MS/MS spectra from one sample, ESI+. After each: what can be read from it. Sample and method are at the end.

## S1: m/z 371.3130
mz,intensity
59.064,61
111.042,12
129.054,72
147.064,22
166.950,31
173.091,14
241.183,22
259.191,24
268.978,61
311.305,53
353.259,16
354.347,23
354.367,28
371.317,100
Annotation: Composition C22H43O4+; not identified further. A better scan would help confirm this. Retention time: 3.6 min.

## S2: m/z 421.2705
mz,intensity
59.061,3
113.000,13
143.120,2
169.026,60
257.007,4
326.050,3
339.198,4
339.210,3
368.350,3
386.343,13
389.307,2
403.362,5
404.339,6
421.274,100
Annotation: Candidate ion formulas, none certain: C21H42O6P+ (score 0.15, explains 33%). Retention time: 3.4 min.

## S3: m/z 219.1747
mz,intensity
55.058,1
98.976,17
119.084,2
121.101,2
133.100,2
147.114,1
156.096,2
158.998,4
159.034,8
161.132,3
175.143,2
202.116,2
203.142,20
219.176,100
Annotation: Low-mass fragments fit 161.132 C12H17+, 121.101 C9H13+. Retention time: 3.3 min.

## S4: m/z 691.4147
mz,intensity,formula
301.140,34,C16H22NaO4+
413.265,100,C24H38NaO4+
691.414,42,C40H60NaO8+ precursor
Annotation: Tentative composition C40H60NaO8+. Retention time: 3.5 min.

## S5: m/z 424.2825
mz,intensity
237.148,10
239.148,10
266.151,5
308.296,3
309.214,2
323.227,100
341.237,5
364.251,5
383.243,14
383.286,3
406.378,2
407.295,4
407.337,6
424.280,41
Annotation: Tentative composition C27H38NO3+. A better scan would help confirm this. Retention time: 3.1 min.

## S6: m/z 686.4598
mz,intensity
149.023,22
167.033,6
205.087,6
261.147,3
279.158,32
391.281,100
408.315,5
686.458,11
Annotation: Tentative composition C40H64NO8+. This ion alone may not settle the call. Retention time: 3.8 min.

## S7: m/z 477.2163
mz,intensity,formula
59.063,4,
117.007,4,
165.033,12,
183.040,19,
229.003,46,C5H11O6P2+
335.176,3,
361.096,5,C15H23O6P2+ loss of C7H16O
379.107,17,C15H25O7P2+ loss of C7H14
390.271,9,
391.279,5,
417.160,21,C19H31O6P2+ loss of C3H8O
435.168,100,C19H33O7P2+ loss of C3H6
460.276,5,
477.215,70,C22H39O7P2+ precursor
Annotation: Tentative composition C22H39O7P2+. Retention time: 4.0 min.

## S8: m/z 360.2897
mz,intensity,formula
105.034,8,C7H5O+
119.084,5,
131.085,6,C10H11+
133.102,6,C10H13+
147.117,5,C11H15+
161.132,5,C12H17+ loss of C11H21NO2
163.076,40,C10H11O2+ loss of C13H27N
201.165,5,C15H21+ loss of C8H17NO2
213.167,6,
301.142,26,
302.142,5,
343.155,12,
343.262,10,C23H35O2+ loss of NH3
360.289,100,C23H38NO2+ precursor
Annotation: Tentative composition C23H38NO2+. A better scan would help confirm this. Retention time: 3.8 min.

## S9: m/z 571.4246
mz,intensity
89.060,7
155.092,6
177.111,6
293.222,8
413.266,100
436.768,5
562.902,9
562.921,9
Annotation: Low-mass fragments fit 155.092 C6H11N4O+, 89.060 C4H9O2+. Retention time: 3.7 min.

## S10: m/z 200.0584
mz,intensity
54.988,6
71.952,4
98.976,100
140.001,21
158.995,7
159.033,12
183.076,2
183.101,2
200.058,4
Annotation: Probably not a sample metabolite as such: calcium adduct ion, CaC7H14NO3+. Retention time: 3.8 min.

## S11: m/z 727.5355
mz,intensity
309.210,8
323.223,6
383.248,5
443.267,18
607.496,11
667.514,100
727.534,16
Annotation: Candidate ion formulas, none certain: C40H76N2O7P+ (score 0.26, explains 96%). Losses from the precursor: C2H4O2 to 667.514. Retention time: 3.3 min.

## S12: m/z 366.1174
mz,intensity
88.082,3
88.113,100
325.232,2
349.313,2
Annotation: Candidate ion formulas, none certain: C17H20NO8+ (score 0.69, explains 44%). Low-mass fragments fit 88.113 C5H14N+. Retention time: 3.2 min.

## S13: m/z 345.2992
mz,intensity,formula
57.072,4,
71.087,4,
85.102,3,
95.085,5,C7H11+
253.253,23,C17H33O+ loss of C3H8O3
262.981,5,
271.263,7,C17H35O2+ loss of C3H6O2
285.167,16,
309.246,3,
327.289,100,C20H39O3+ loss of H2O
328.006,4,
328.080,28,
329.002,5,
345.299,43,C20H41O4+ precursor
Annotation: Tentatively the lipid MG 17:0 (C20H40O4, [M+H]+). Retention time: 3.3 min.

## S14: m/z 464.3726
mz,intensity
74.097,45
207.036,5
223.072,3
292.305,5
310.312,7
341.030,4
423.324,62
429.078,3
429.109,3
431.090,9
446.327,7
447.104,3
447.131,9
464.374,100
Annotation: Tentative composition C28H50NO4+. A better scan would help confirm this. Retention time: 3.4 min.

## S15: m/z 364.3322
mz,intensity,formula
57.074,4,
253.250,6,
254.256,5,
255.258,13,
273.266,5,
323.226,47,
327.281,3,
327.299,3,
328.296,4,
329.294,100,C22H37N2+ loss of H2O + NH3
341.242,2,
346.302,3,
347.306,77,C22H39N2O+ loss of NH3
364.332,21,C22H42N3O+ precursor
Annotation: Tentative composition C22H42N3O+. This ion alone may not settle the call. Retention time: 3.2 min.

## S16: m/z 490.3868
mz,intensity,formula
83.087,2,
88.114,1,
100.112,38,C6H14N+
149.021,1,
301.160,1,
317.108,1,
391.288,3,
405.246,1,
455.320,2,
455.345,4,
473.150,1,
473.277,3,
473.348,1,
490.391,100,C30H52NO4+ precursor
Annotation: Tentative composition C30H52NO4+. A better scan would help confirm this. Retention time: 3.6 min.

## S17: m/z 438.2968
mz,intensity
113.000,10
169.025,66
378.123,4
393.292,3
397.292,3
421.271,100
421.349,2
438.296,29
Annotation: Candidate ion formulas, none certain: C21H45NO6P+ (score 0.61, explains 64%); C26H41NNaO3+ (score 0.16, explains 64%). If C21H45NO6P+: fragments: 421.271 C21H42O6P+, 169.025 C4H10O5P+, 113.000 CH6O4P+. Losses from the precursor: NH3 to 421.271. Retention time: 3.4 min.

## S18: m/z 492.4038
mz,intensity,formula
102.128,100,
149.023,3,
391.285,5,C24H39O4+ loss of C6H15N
433.268,4,
475.300,2,
492.402,72,C30H54NO4+ precursor
Annotation: Tentative composition C30H54NO4+. Retention time: 3.6 min.

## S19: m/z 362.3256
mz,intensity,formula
57.072,3,
71.088,2,
85.101,2,
95.087,3,
109.101,2,
123.117,2,
253.252,22,C17H33O+ loss of C3H11NO3
271.262,5,C17H35O2+ loss of C3H9NO2
309.240,3,
327.289,100,C20H39O3+ loss of H2O + NH3
345.300,72,C20H41O4+ loss of NH3
362.323,26,C20H44NO4+ precursor
Annotation: Probably MG 17:0, C20H40O4, as [M+NH4]+. Retention time: 3.3 min.

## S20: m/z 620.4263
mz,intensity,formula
109.101,3,C8H13+
155.105,6,
184.072,10,C5H15NO4P+
185.072,2,
229.143,22,C12H21O4+
307.309,4,
334.142,6,
352.154,4,
392.291,17,C20H43NO4P+
525.219,3,
555.256,3,
602.416,12,C32H61NO7P+ loss of H2O
603.404,2,C32H60O8P+ loss of NH3
620.427,100,C32H63NO8P+ precursor
Annotation: Tentative composition C32H63NO8P+. Likely class: Glycerophospholipids. Retention time: 3.7 min.

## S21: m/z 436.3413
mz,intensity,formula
71.088,2,
113.131,2,
149.023,46,C8H5O3+
167.032,9,
261.147,5,
279.158,8,C16H23O4+ loss of C10H23N
363.190,1,
377.126,3,
391.283,54,C24H39O4+ loss of C2H7N
395.101,2,
401.336,2,
401.361,2,
419.374,4,
436.341,100,C26H46NO4+ precursor
Annotation: Tentative composition C26H46NO4+. A better scan would help confirm this. Retention time: 3.7 min.
Structure candidates for C26H42O4 [M+NH4]+, most likely first: 0.08 Dinonyl phthalate, CCCCCCCCCOC(=O)c1ccccc1C(=O)OCCCCCCCCC | 0.06 2-octadecoxycarbonylbenzoic acid, CCCCCCCCCCCCCCCCCCOC(=O)c1ccccc1C(=O)O | 0.04 Octyl decyl phthalate, CCCCCCCCCCOC(=O)c1ccccc1C(=O)OCCCCCCCC | 0.82 none of these

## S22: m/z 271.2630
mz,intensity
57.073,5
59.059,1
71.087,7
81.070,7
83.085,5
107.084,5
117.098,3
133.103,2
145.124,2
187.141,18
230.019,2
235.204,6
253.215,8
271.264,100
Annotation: Tentative composition C17H35O2+. A better scan would help confirm this. Retention time: 3.2 min.

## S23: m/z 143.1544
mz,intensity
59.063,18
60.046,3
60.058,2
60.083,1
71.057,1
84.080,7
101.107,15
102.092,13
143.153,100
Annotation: Ion C8H19N2+, likely [M+H]+ of C8H18N2; structure open. Retention time: 3.7 min.

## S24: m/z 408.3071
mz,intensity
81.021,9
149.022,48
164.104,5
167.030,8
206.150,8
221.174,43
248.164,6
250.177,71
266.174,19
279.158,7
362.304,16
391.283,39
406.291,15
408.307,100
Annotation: Candidate ion formulas, none certain: C22H43NNaO4+ (score 0.22, explains 80%). Losses from the precursor: NH3 to 391.283. Retention time: 3.1 min.

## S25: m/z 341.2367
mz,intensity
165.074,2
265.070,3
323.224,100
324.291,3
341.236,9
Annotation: Probably not a sample metabolite as such: calcium adduct ion, CaC18H37O3+. Retention time: 3.2 min.

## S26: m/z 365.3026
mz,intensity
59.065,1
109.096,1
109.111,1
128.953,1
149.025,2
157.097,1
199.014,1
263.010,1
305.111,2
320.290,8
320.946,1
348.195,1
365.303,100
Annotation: Tentative composition C21H42NaO3+. This ion alone may not settle the call. Retention time: 3.6 min.

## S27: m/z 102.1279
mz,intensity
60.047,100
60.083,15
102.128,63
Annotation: Tentative composition C6H16N+. Retention time: 3.2 min.

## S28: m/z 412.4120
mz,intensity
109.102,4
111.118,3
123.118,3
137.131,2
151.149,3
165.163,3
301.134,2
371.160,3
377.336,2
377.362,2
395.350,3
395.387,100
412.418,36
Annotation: Candidate ion formulas, none certain: C26H54NO2+ (score 0.65, explains 43%). If right, neutral C26H53NO2, [M+H]+. Losses from the precursor: NH3 to 395.387. Retention time: 3.8 min.

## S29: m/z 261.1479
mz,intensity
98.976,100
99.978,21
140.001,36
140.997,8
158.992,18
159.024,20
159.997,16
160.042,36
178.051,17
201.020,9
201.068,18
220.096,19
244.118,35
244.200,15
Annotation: Tentative composition C16H21O3+. This ion alone may not settle the call. Retention time: 3.5 min.

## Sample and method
Organism or sample type: Mus musculus
Study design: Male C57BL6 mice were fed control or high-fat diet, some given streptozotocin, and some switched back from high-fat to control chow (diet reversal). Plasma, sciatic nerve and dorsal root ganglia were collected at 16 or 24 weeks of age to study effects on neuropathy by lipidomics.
Treatment: control diet
Time: 16 weeks of age
Material: sciatic nerve
Strain: C57BL/6
Dataset: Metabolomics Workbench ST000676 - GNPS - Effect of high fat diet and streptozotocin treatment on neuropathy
